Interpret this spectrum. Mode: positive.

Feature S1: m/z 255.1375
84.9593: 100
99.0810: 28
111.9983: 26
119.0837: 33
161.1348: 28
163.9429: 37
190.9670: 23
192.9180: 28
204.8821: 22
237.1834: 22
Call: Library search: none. Formula: undetermined. Eluted at 13.5 min.

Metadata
Organism or sample type: Mus musculus
Acquired on: 6545 Q-TOF LC/MS
Preparation in this study: BALF extracted with chloroform-methanol-water (1:3:1); Agilent 6545 Q-TOF, Poroshell 120 SB-C18 reversed-phase column, positive ESI mode, MS1 threshold 1E4, MS2 1E3.
Treatment: ARDS, LPS
Material: bronchoalveolar lavage fluid
Health: ARDS
Latitude and longitude as deposited: 40.00 N, 83.02 W
Extract: chloroform-methanol-water (1:3:1)
Study: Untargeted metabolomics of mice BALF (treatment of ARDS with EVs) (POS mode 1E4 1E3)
Tags: BALF, Mouse, ARDS, lung inflammation, Extracellular vesicles
